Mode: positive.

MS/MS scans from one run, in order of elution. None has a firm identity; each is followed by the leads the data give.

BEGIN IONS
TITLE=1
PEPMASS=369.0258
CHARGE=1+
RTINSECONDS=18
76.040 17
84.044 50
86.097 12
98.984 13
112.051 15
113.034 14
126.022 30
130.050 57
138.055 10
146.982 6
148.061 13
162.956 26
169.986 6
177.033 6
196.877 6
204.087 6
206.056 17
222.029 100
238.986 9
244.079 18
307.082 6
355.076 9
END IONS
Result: Small ions: 130.050 C5H8NO3+, 113.034 C4H5N2O2+, 112.051 C4H6N3O+, 84.044 C4H6NO+, 76.040 C2H6NO2+. Often a marker: 84.044 (glutamate or glutamine fragment); isomers are possible.

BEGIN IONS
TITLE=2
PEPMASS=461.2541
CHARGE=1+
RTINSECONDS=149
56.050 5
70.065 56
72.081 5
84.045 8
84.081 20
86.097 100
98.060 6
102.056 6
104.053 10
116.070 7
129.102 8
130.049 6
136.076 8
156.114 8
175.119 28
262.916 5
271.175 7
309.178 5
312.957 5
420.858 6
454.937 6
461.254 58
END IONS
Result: Fragments: 175.119 C6H15N4O2+, 104.053 C4H10NS+, 86.097 C5H12N+, 84.081 C5H10N+, 84.045 C4H6NO+, 70.065 C4H8N+. Ion C19H37N6O5S+, likely [M+H]+ of C19H36N6O5S; structure open.

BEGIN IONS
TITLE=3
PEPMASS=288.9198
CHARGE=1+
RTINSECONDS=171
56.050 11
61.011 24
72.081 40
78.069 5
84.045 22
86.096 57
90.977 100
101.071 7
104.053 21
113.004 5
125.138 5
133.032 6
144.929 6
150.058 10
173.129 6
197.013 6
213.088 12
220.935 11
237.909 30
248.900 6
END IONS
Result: Small ions: 86.096 C5H12N+, 84.045 C4H6NO+, 72.081 C4H10N+, 56.050 C3H6N+. Often a marker: 86.096 (leucine or isoleucine immonium), 84.045 (glutamate or glutamine fragment); isomers are possible.

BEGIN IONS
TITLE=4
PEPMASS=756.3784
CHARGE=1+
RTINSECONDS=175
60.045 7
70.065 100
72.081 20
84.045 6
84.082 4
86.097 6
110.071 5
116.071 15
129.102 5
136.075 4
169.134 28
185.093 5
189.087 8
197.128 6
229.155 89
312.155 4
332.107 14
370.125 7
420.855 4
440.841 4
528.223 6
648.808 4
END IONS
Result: Small ions: 116.071 C5H10NO2+, 86.097 C5H12N+, 72.081 C4H10N+, 70.065 C4H8N+, 60.045 C2H6NO+. Often a marker: 70.065 (proline immonium); isomers are possible.

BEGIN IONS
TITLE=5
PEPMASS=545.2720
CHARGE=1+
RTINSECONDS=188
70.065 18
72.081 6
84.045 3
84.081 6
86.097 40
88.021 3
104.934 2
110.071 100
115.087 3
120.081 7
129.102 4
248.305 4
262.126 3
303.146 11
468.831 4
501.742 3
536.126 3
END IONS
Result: Fragments: 110.071 C5H8N3+, 86.097 C5H12N+. Ion C26H37N6O7+, likely [M+H]+ of C26H36N6O7; structure open. Likely class: Polypeptides.

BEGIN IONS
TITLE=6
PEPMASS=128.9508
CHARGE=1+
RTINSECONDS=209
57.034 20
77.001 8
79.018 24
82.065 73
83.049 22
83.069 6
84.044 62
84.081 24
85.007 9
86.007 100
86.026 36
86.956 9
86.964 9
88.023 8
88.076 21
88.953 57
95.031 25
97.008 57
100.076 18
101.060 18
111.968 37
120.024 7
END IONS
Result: Unknown.

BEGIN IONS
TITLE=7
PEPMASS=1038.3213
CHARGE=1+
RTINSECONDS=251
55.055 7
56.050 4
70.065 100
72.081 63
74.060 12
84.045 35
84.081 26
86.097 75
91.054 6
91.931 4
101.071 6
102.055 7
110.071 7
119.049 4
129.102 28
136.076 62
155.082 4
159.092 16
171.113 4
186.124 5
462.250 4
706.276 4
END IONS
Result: Small ions: 136.076 C8H10NO+, 86.097 C5H12N+, 84.045 C4H6NO+, 72.081 C4H10N+, 70.065 C4H8N+. Often a marker: 136.076 (tyrosine immonium), 86.097 (leucine or isoleucine immonium), 84.045 (glutamate or glutamine fragment); isomers are possible.

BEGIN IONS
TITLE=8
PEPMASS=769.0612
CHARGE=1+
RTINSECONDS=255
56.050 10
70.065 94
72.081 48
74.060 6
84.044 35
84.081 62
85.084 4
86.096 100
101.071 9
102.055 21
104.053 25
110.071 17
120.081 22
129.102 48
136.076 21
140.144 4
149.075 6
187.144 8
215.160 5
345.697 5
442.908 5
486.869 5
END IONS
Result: Small ions: 129.102 C6H13N2O+, 86.096 C5H12N+, 84.081 C5H10N+, 72.081 C4H10N+, 70.065 C4H8N+. Often a marker: 86.096 (leucine or isoleucine immonium), 84.081 (lysine or pipecolate immonium), 70.065 (proline immonium); isomers are possible.

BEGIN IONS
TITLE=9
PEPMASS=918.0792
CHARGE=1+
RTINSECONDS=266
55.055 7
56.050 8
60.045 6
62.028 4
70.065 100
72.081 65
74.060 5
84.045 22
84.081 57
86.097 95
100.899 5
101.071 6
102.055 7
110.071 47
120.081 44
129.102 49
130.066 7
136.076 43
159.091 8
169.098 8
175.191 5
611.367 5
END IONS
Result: Small ions: 129.102 C6H13N2O+, 86.097 C5H12N+, 84.081 C5H10N+, 72.081 C4H10N+, 70.065 C4H8N+. Often a marker: 86.097 (leucine or isoleucine immonium), 84.081 (lysine or pipecolate immonium), 70.065 (proline immonium); isomers are possible.

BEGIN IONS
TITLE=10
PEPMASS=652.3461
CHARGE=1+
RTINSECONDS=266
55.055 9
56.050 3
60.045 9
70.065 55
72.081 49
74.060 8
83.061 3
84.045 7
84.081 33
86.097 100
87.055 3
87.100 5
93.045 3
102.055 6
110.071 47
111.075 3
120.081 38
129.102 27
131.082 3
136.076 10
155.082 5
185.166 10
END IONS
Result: Small ions: 120.081 C8H10N+, 110.071 C5H8N3+, 86.097 C5H12N+, 72.081 C4H10N+, 70.065 C4H8N+. Often a marker: 120.081 (phenylalanine immonium), 110.071 (histidine immonium), 86.097 (leucine or isoleucine immonium); isomers are possible.

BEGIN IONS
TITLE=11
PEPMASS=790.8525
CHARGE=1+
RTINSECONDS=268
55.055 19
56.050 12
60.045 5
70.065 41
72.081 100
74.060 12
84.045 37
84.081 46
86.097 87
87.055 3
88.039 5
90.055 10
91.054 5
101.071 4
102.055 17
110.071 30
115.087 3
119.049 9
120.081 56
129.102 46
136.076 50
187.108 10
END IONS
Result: Small ions: 136.076 C8H10NO+, 129.102 C6H13N2O+, 120.081 C8H10N+, 86.097 C5H12N+, 72.081 C4H10N+. Often a marker: 136.076 (tyrosine immonium), 120.081 (phenylalanine immonium), 86.097 (leucine or isoleucine immonium); isomers are possible.

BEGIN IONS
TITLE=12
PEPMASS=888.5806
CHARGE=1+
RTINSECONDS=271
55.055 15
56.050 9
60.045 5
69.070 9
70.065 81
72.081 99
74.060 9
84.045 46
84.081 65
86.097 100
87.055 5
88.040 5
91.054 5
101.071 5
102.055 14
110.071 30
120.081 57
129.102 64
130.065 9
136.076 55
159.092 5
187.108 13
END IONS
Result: Small ions: 129.102 C6H13N2O+, 86.097 C5H12N+, 84.081 C5H10N+, 72.081 C4H10N+, 70.065 C4H8N+. Often a marker: 86.097 (leucine or isoleucine immonium), 84.081 (lysine or pipecolate immonium), 70.065 (proline immonium); isomers are possible.

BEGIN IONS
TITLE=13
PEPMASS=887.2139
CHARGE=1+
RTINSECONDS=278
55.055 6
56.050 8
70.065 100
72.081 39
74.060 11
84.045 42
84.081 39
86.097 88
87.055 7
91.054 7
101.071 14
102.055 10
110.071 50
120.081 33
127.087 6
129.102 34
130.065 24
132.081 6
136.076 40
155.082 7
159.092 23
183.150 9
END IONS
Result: Small ions: 136.076 C8H10NO+, 110.071 C5H8N3+, 86.097 C5H12N+, 84.045 C4H6NO+, 70.065 C4H8N+. Often a marker: 136.076 (tyrosine immonium), 110.071 (histidine immonium), 86.097 (leucine or isoleucine immonium); isomers are possible.

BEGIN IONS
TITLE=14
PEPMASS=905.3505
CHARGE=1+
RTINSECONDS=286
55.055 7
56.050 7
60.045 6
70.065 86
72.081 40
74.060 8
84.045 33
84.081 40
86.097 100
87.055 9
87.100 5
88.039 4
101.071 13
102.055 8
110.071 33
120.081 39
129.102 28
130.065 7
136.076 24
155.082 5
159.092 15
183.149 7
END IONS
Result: Small ions: 120.081 C8H10N+, 86.097 C5H12N+, 84.081 C5H10N+, 72.081 C4H10N+, 70.065 C4H8N+. Often a marker: 120.081 (phenylalanine immonium), 86.097 (leucine or isoleucine immonium), 84.081 (lysine or pipecolate immonium); isomers are possible.

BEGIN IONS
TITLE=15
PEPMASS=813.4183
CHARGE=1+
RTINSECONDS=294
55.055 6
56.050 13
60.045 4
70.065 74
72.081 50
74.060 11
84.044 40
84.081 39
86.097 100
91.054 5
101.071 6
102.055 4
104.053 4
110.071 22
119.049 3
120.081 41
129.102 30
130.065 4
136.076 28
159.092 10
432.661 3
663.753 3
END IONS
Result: Small ions: 120.081 C8H10N+, 86.097 C5H12N+, 84.044 C4H6NO+, 72.081 C4H10N+, 70.065 C4H8N+. Often a marker: 120.081 (phenylalanine immonium), 86.097 (leucine or isoleucine immonium), 84.044 (glutamate or glutamine fragment); isomers are possible.

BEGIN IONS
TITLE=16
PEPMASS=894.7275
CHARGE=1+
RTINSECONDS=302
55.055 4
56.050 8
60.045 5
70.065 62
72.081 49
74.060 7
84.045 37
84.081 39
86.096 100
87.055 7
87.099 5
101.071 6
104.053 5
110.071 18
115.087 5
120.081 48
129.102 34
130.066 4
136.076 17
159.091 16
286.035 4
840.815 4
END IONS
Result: Small ions: 120.081 C8H10N+, 86.096 C5H12N+, 84.081 C5H10N+, 72.081 C4H10N+, 70.065 C4H8N+. Often a marker: 120.081 (phenylalanine immonium), 86.096 (leucine or isoleucine immonium), 84.081 (lysine or pipecolate immonium); isomers are possible.

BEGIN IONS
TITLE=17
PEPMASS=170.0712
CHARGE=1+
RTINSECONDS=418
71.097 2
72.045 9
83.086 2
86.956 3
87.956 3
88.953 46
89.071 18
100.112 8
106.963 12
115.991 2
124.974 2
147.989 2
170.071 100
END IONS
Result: Unknown.
